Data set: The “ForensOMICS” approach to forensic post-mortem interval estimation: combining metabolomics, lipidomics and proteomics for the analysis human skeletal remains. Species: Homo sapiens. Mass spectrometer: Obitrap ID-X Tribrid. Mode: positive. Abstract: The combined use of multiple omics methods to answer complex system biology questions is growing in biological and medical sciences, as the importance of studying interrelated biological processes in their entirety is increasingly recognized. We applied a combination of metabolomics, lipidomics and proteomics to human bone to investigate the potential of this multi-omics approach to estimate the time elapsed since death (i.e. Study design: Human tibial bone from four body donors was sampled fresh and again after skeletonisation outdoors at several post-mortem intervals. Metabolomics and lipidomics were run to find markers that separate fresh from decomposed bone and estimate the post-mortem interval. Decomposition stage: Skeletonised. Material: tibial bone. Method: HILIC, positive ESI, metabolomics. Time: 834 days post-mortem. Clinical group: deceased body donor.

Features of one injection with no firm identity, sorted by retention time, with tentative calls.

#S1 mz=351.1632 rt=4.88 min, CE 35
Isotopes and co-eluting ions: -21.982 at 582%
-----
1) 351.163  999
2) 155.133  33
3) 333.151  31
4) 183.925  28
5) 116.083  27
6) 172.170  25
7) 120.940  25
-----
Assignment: The ion is C14H24N4NaO5+. Another ion of the same compound would help confirm this.

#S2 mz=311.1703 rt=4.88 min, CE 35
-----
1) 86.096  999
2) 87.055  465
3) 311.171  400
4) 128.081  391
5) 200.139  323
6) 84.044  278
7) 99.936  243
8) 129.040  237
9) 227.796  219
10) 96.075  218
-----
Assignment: Best ion formula, uncertain: C14H23N4O4+. A better scan would help confirm this. Estimated probability 0.81.
Fragment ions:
  311.171 C14H23N4O4+ precursor
  200.139 C9H18N3O2+
  128.081 C5H10N3O+
  87.055 C3H7N2O+
  86.096 C5H12N+
  84.044 C4H6NO+

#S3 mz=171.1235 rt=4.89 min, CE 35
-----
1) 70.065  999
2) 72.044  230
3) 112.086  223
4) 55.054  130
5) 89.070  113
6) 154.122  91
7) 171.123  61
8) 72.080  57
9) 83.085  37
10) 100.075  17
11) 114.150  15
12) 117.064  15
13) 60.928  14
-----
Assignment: Likely formula C7H14N4O ([M+H]+, ion C7H15N4O+). Estimated probability 0.76. The spectrum may be mixed.
Fragment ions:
  171.123 C7H15N4O+ precursor
  112.086 C5H10N3+ loss of C2H5NO
  89.070 C3H9N2O+ loss of C4H6N2
  72.080 C4H10N+ loss of C3H5N3O
  72.044 C3H6NO+ loss of C4H9N3
  70.065 C4H8N+
  55.054 C4H7+
Candidates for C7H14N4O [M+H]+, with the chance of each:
  0.14 CC(=O)NC1CCCN1C(=N)N (in silico)
  0.06 CC(=O)NCCC1CN=C(N)N1
  0.03 CNC(=O)C1CCCN1C(=N)N (in silico)
  0.03 N=C(N)N1CCCC1CC(N)=O (in silico)
  0.74 not listed
